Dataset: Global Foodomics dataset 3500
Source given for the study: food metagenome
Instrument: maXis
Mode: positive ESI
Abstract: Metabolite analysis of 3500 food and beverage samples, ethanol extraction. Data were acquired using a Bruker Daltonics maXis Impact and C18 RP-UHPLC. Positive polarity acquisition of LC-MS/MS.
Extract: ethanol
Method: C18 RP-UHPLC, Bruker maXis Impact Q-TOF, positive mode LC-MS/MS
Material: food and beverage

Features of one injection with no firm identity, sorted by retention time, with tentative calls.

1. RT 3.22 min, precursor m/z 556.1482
153.0182 100 C7H5O4+
154.0219 10
171.0288 2
179.0345 2
273.0762 27 C15H13O5+
274.0789 6
-> Tentative composition C24H30NO12S+.

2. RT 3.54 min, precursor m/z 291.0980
118.0646 8 C8H8N+
130.0647 48 C9H8N+
132.0810 33 C9H10N+
142.0652 15 C10H8N+
143.0730 6
144.0799 8 C10H10N+
146.0595 23 C9H8NO+
156.0788 5
157.0757 11 C10H9N2+
158.0820 9
159.0914 100 C10H11N2+
160.0752 6 C10H10NO+
167.0592 6
169.0766 5 C11H9N2+
170.0599 25 C11H8NO+
184.0773 6
185.0705 53 C11H9N2O+
188.0703 27 C11H10NO2+
200.0694 7
201.1034 6
227.0830 15
245.0928 12 C13H13N2O3+
-> Tentatively Malonyltryptophan, O=C(O)CC(=O)NC(Cc1c[nH]c2ccccc12)C(=O)O (C14H14N2O5, [M+H]+). Likely class: Carboxylic acids and derivatives.
Candidates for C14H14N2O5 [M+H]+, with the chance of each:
  Malonyltryptophan, O=C(O)CC(=O)NC(Cc1c[nH]c2ccccc12)C(=O)O, p=0.67
  something else, p=0.33

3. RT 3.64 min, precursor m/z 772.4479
145.0504 3
147.1167 4 C11H15+
255.2108 25 C19H27+
273.2229 6
303.0503 13 C15H11O7+
435.2740 25 C25H39O6+
436.2778 8
442.2033 4
590.3677 5 C33H52NO8+
592.3843 100 C33H54NO8+
593.3837 33 C37H53O6+
594.3895 9
610.3973 11
611.4044 4
718.4202 3
754.4379 66 C39H64NO13+
755.4412 20
756.4500 4
772.4484 86 precursor
-> C39H66NO14+; most likely C39H65NO14 as [M+H]+. No structure assigned. Likely class: Steroids and steroid derivatives.

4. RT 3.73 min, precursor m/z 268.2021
80.0487 2
81.0455 42 C4H5N2+
82.0508 2
83.0616 3
95.0605 23 C5H7N2+
107.0602 38 C6H7N2+
108.0648 2
109.1018 16 C8H13+
124.0869 91 C6H10N3+
125.0711 84 C6H9N2O+
126.0750 4
142.0974 60 C6H12N3O+
143.1004 3
250.1915 100 C14H24N3O+
251.1931 11
268.2034 11 precursor
-> Tentatively CCCCCCCC(=O)NC(CO)Cc1cnc[nH]1 (C14H25N3O2, [M+H]+). Likely class: Fatty Acyls.
Candidates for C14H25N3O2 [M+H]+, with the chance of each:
  CCCCCCCC(=O)NC(CO)Cc1cnc[nH]1, p=0.64
  something else, p=0.36

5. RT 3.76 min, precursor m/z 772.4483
147.1161 2
255.2147 10
256.2166 2
435.2751 10 C25H39O6+
436.2759 4
545.3428 3
574.3793 2
575.3655 2
592.3832 53 C33H54NO8+
593.3879 18
594.3915 3
610.3989 3
611.3916 3
754.4368 100 C39H64NO13+
755.4415 49
756.4411 11
757.4411 3
772.4474 61 precursor
-> C39H66NO14+; most likely C39H65NO14 as [M+H]+. No structure assigned. Likely class: Steroids and steroid derivatives.

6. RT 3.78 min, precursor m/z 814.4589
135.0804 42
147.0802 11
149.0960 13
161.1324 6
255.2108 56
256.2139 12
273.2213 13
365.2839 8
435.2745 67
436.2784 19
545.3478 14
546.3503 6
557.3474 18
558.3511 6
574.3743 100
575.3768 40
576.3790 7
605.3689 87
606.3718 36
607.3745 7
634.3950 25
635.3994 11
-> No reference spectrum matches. No formula scored well. Mass differences fit C6H12O6 to 634.3950. Small ions: 161.1324 C12H17+, 149.0960 C10H13O+, 135.0804 C9H11O+.

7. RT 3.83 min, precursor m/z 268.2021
80.0501 4
81.0453 63 C4H5N2+
82.0519 2
83.0610 5 C4H7N2+
95.0605 37 C5H7N2+
97.0761 3
107.0605 35 C6H7N2+
108.0663 3
124.0865 100 C6H10N3+
125.0710 93 C6H9N2O+
126.0732 5
142.0977 53 C6H12N3O+
144.1390 2
250.1918 79 C14H24N3O+
251.1948 7
268.2029 5 precursor
-> Tentatively CCCCCCCC(=O)NC(CO)Cc1cnc[nH]1 (C14H25N3O2, [M+H]+). Likely class: Fatty Acyls.
Candidates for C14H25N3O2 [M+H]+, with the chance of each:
  CCCCCCCC(=O)NC(CO)Cc1cnc[nH]1, p=0.64
  something else, p=0.36

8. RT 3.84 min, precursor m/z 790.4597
163.0373 4
255.2107 12 C19H27+
256.2142 3
273.2228 7
435.2733 20 C25H39O6+
436.2794 8
545.3515 4
575.3721 4
592.3848 69 C33H54NO8+
593.3885 31
594.3945 5
610.3920 10
611.4001 5 C30H59O12+
634.3959 4
754.4374 52 C39H64NO13+
755.4452 26 C39H65NO13+•
756.4504 6
770.4473 3
772.4473 100 C39H66NO14+
773.4528 49
774.4525 12
775.4666 3
-> Tentative composition C39H68NO15+. This ion alone may not settle the call.

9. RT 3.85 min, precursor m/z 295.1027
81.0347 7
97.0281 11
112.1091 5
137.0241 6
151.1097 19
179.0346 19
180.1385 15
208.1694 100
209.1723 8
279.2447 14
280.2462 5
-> Composition C11H19O9+; not identified further. A better scan would help confirm this. Some main peaks are unassigned, so the spectrum may be mixed.

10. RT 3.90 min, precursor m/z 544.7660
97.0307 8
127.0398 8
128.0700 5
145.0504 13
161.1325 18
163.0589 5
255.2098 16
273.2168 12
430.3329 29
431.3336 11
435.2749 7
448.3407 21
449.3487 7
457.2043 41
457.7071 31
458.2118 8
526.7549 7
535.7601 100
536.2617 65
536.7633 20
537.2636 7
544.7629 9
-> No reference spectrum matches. No formula scored well. Small ions: 161.1325 C12H17+, 145.0504 C7H5N4+.

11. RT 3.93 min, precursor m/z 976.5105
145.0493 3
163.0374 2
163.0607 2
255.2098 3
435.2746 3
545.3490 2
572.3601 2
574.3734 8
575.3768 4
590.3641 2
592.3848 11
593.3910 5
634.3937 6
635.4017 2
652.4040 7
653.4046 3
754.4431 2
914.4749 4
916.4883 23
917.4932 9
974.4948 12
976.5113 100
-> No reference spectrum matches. No formula scored well. Mass differences fit C2H4O2 to 916.4883, C12H20O10 to 652.4040. Small ions: 145.0493 C6H9O4+.

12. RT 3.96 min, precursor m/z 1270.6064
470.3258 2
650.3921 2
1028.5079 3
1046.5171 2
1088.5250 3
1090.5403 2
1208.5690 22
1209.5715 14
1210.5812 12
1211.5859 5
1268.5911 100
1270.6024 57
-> Tentative composition C58H96NO29+.

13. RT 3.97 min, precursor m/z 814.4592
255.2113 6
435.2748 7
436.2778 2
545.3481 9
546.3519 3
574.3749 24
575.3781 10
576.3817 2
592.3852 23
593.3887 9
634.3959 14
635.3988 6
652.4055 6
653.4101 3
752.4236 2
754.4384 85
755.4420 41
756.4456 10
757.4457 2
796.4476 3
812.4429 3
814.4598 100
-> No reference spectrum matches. No formula scored well. Mass differences fit C2H4O2 to 754.4384, C6H12O6 to 634.3959.

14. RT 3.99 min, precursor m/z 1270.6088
145.0491 1
163.0599 1
412.3210 1
472.3431 1
592.3853 1
652.4067 1
1030.5228 7 C50H80NO21+
1031.5251 3 C47H83O24+
1032.5286 1
1048.5327 5 C50H82NO22+
1049.5370 3 C47H85O25+
1050.5393 1
1090.5436 6 C52H84NO23+
1091.5466 3 C49H87O26+
1092.5509 1
1108.5547 2 C52H86NO24+
1109.5582 1
1210.5872 33 C56H92NO27+
1211.5897 20 C56H93NO27+•
1212.5925 8
1213.5953 2
1270.6085 100 precursor
-> C58H96NO29+; most likely C58H95NO29 as [M+H]+. No structure assigned.
Candidates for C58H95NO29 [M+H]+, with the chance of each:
  Esculeoside A, CC(=O)OC1CC(COC2OC(CO)C(O)C(O)C2O)CNC12OC1CC3C4CCC5CC(OC6OC(CO)C(OC7OC(CO)C(O)C(OC8OCC(O)C(O)C8O)C7OC7OC(CO)C(O)C(O)C7O)C(O)C6O)CCC5(C)C4CCC3(C)C1C2C, p=0.47
  CC(=O)OC1C(OC2OC(CO)C(O)C(O)C2O)C(C)CNC12OC1CC3C4CCC5CC(OC6OC(CO)C(OC7OC(CO)C(O)C(OC8OCC(O)C(O)C8O)C7OC7OC(CO)C(O)C(O)C7O)C(O)C6O)CCC5(C)C4CCC3(C)C1C2C, p=0.09
  CC(=O)OC1CC(COC2OC(CO)C(O)C(O)C2O)CNC12OC1CC3C4CCC5CC(OC6OC(CO)C(OC7OC(CO)C(OC8OCC(O)C(O)C8O)C(O)C7OC7OC(CO)C(O)C(O)C7O)C(O)C6O)CCC5(C)C4CCC3(C)C1C2C, p=0.09
  CC(=O)OC1CC(COC2OC(CO)C(O)C(O)C2O)CNC12OC1CC3C4CCC5CC(OC6OC(CO)C(OC7OC(CO)C(O)C(O)C7OC7OC(CO)C(O)C(OC8OCC(O)C(O)C8O)C7O)C(O)C6O)CCC5(C)C4CCC3(C)C1C2C, p=0.06
  something else, p=0.29

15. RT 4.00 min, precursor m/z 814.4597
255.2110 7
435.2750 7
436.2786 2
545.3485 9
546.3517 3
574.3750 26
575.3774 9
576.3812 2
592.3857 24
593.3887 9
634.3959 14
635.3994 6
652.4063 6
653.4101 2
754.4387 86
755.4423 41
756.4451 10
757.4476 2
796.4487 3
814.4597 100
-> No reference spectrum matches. No formula scored well. Mass differences fit C2H4O2 to 754.4387, C6H12O6 to 634.3959.

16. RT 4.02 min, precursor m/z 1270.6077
145.0498 1 C6H9O4+
163.0602 1 C6H11O5+
273.2221 1
412.3221 1
472.3426 1 C29H46NO4+
592.3855 1
652.4058 1
814.4589 1
1030.5223 5 C50H80NO21+
1031.5270 3 C47H83O24+
1032.5281 1
1048.5330 4 C50H82NO22+
1049.5367 2
1090.5433 5 C52H84NO23+
1091.5465 3 C49H87O26+
1092.5505 1
1108.5536 2 C52H86NO24+
1210.5872 26 C56H92NO27+
1211.5903 16 C56H93NO27+•
1212.5931 6
1213.5959 2
1270.6082 100 precursor
-> C58H96NO29+; most likely C58H95NO29 as [M+H]+. No structure assigned. Likely class: Steroids and steroid derivatives.
Candidates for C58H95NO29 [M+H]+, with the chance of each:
  Esculeoside A, CC(=O)OC1CC(COC2OC(CO)C(O)C(O)C2O)CNC12OC1CC3C4CCC5CC(OC6OC(CO)C(OC7OC(CO)C(O)C(OC8OCC(O)C(O)C8O)C7OC7OC(CO)C(O)C(O)C7O)C(O)C6O)CCC5(C)C4CCC3(C)C1C2C, p=0.47
  CC(=O)OC1C(OC2OC(CO)C(O)C(O)C2O)C(C)CNC12OC1CC3C4CCC5CC(OC6OC(CO)C(OC7OC(CO)C(O)C(OC8OCC(O)C(O)C8O)C7OC7OC(CO)C(O)C(O)C7O)C(O)C6O)CCC5(C)C4CCC3(C)C1C2C, p=0.09
  CC(=O)OC1CC(COC2OC(CO)C(O)C(O)C2O)CNC12OC1CC3C4CCC5CC(OC6OC(CO)C(OC7OC(CO)C(OC8OCC(O)C(O)C8O)C(O)C7OC7OC(CO)C(O)C(O)C7O)C(O)C6O)CCC5(C)C4CCC3(C)C1C2C, p=0.09
  CC(=O)OC1CC(COC2OC(CO)C(O)C(O)C2O)CNC12OC1CC3C4CCC5CC(OC6OC(CO)C(OC7OC(CO)C(O)C(O)C7OC7OC(CO)C(O)C(OC8OCC(O)C(O)C8O)C7O)C(O)C6O)CCC5(C)C4CCC3(C)C1C2C, p=0.06
  something else, p=0.29

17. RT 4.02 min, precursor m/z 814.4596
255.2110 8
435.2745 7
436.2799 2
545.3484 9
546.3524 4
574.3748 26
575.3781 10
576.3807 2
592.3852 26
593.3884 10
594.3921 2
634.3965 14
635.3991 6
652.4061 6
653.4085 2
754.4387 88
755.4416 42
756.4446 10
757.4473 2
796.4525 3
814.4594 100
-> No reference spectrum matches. No formula scored well. Mass differences fit C2H4O2 to 754.4387, C6H12O6 to 634.3965.

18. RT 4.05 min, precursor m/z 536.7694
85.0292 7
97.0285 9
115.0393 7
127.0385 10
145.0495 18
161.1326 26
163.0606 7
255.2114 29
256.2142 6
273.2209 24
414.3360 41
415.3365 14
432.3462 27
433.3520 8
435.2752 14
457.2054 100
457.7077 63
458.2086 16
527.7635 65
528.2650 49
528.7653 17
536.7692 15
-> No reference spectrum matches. No formula scored well. Small ions: 161.1326 C12H17+, 145.0495 C6H9O4+, 115.0393 C5H7O3+, 97.0285 C5H5O2+.

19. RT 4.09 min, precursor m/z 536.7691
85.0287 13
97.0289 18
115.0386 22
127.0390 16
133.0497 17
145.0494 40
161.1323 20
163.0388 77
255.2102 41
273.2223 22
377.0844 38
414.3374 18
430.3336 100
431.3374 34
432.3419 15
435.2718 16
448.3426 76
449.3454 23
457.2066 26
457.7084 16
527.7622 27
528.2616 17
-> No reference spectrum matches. No formula scored well. Small ions: 161.1323 C12H17+, 145.0494 C6H9O4+, 133.0497 C5H9O4+, 127.0390 C6H7O3+, 115.0386 C5H7O3+, 97.0289 C5H5O2+, 85.0287 C4H5O2+.

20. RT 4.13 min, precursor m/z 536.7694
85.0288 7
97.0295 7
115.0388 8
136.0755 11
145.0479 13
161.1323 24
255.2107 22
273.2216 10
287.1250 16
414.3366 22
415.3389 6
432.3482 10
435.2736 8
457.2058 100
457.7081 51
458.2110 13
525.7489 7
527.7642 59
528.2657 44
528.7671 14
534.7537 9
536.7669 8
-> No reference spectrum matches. No formula scored well. Small ions: 161.1323 C12H17+, 136.0755 C8H10NO+, 115.0388 C5H7O3+, 85.0288 C4H5O2+.

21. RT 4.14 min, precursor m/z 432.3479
84.0824 5
140.1070 6 C8H14NO+
147.1142 6
149.0884 7
159.1171 6 C12H15+
161.1336 36
162.1351 7
163.1088 6
255.2110 22 C19H27+
256.2180 6
273.2217 47 C19H29O+
274.2255 18
385.3057 6
412.3220 7
414.3367 100 C27H44NO2+
415.3411 28
416.3487 5
430.3351 11
432.3475 30 precursor
-> C27H46NO3+; most likely C27H45NO3 as [M+H]+. No structure assigned. Likely class: Steroids and steroid derivatives. A better scan would help confirm this.
Candidates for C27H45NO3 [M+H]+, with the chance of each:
  CC1CNC2C(C)C3C(CC4C5CCC6CC(O)CCC6(C)C5CCC43C)OC2(O)C1, p=0.32
  CC1CNC2(CC1O)OC1CC3C4CCC5CC(O)CCC5(C)C4CCC3(C)C1C2C, p=0.05
  Peimine, CC1CCC2N(C1)CC1C3CC4C(CC(O)C5CC(O)CCC54C)C3CCC1C2(C)O, p=0.03
  something else, p=0.60

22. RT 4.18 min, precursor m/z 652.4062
121.0650 3
161.0951 3
161.1324 5 C12H17+
165.0897 3
178.1237 3
255.2105 21 C19H27+
256.2133 4
273.2209 6 C19H29O+
435.2741 11 C25H39O6+
436.2768 4
535.7613 3
545.3482 15 C32H49O7+
546.3541 6
574.3739 20 C33H52NO7+
575.3760 9
592.3844 100 C33H54NO8+
593.3870 43
594.3907 8
634.3950 13 C35H56NO9+
635.3972 6
650.3914 2
652.4058 78 precursor
-> C35H58NO10+; most likely C35H57NO10 as [M+H]+. No structure assigned.
Candidates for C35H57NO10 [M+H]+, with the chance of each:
  CC(=O)OC1CC(CO)CNC12OC1CC3C4CCC5CC(OC6OC(CO)C(O)C(O)C6O)CCC5(C)C4CCC3(C)C1C2C (in silico), p=0.21
  something else, p=0.79
